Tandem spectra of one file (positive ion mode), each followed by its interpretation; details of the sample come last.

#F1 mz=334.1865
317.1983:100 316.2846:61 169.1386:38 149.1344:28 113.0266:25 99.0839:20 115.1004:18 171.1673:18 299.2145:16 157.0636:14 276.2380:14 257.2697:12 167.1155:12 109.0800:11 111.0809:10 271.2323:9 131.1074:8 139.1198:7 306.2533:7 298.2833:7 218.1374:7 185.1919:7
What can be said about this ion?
The ion is C15H28NO7+. This scan alone may not settle the call. Observed at 360 s.

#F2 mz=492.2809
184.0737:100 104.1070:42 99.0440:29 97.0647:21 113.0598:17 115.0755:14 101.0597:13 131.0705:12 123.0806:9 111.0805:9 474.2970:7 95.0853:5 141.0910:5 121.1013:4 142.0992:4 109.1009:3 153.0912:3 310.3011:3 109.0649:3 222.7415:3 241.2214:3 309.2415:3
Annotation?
Fragments with one fitting formula: 131.0705 C6H11O3+, 123.0806 C8H11O+, 115.0755 C6H11O2+, 113.0598 C6H9O2+, 111.0805 C7H11O+, 104.1070 C5H14NO+, 101.0597 C5H9O2+, 99.0440 C5H7O2+, 97.0647 C6H9O+, 95.0853 C7H11+. Observed at 365 s.

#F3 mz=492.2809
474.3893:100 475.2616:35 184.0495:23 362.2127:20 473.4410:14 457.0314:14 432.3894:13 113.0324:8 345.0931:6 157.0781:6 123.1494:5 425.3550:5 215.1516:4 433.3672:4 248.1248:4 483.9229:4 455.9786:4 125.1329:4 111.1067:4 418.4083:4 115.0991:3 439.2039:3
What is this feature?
The ion is C23H42NO10+. This scan alone may not settle the call. Observed at 365 s.

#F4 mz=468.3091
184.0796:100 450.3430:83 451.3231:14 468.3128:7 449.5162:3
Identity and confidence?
The ion is C22H47NO7P+. This scan alone may not settle the call. Some main peaks are unassigned, so the spectrum may be mixed. Observed at 366 s.

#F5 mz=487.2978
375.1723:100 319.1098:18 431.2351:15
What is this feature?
[M+H]+ of C29H43O4P; best candidate, uncertain: CC(C)(C)c1cc2c(c(C(C)(C)C)c1)OP(=O)(O)Oc1c(cc(C(C)(C)C)cc1C(C)(C)C)C2. Class: Organic phosphoric acids and derivatives. Observed at 367 s.
Annotated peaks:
- m/z 319.1098 C17H20O4P+
- m/z 375.1723 C21H28O4P+
- m/z 431.2351 C25H36O4P+ (C4H8 lost)
Possible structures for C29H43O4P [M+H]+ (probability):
- CC(C)(C)c1cc2c(c(C(C)(C)C)c1)OP(=O)(O)Oc1c(cc(C(C)(C)C)cc1C(C)(C)C)C2, p=0.53
- CC(C)(C)c1ccc2c(C(C)(C)C)c1Cc1c(C(C)(C)C)ccc(c1C(C)(C)C)OP(=O)(O)O2, p=0.04
- COP1(=O)Oc2c(cc(C(C)(C)C)cc2C(C)(C)C)-c2cc(C(C)(C)C)cc(C(C)(C)C)c2O1, p=0.04
- CC(C)(C)c1cc2c(c(C(C)(C)C)c1)Cc1c(cc(C(C)(C)C)cc1C(C)(C)C)OP(=O)(O)O2, p=0.04
- none of these, p=0.35

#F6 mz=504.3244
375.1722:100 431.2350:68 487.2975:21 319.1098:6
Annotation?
Best ion formula, uncertain: C29H47NO4P+. Observed at 368 s.
Annotated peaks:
- m/z 319.1098 C17H20O4P+
- m/z 375.1722 C21H28O4P+
- m/z 431.2350 C25H36O4P+ (C4H11N lost)
- m/z 487.2975 C29H44O4P+ (NH3 lost)
Possible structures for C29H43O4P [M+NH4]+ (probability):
- CC(C)(C)c1cc2c(c(C(C)(C)C)c1)OP(=O)(O)Oc1c(cc(C(C)(C)C)cc1C(C)(C)C)C2, p=0.47
- none of these, p=0.53

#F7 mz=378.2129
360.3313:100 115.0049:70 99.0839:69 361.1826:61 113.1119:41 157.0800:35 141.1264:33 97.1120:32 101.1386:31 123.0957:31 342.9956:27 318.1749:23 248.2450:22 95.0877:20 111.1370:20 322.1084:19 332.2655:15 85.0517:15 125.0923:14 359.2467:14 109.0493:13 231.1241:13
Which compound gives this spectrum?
Fragments with one fitting formula: 109.0493 C3H9O4+. Observed at 372 s.

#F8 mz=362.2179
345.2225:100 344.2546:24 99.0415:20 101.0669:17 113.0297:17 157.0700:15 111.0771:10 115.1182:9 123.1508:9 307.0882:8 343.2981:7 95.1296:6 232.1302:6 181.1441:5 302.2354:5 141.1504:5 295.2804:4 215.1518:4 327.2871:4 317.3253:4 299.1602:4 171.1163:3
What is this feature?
The ion is C17H32NO7+. This scan alone may not settle the call. Observed at 372 s.

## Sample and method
Instrument: LTQ Velos ETD
Method: LC-MS/MS lipidomics positive mode
Run type: pooled QC
Study: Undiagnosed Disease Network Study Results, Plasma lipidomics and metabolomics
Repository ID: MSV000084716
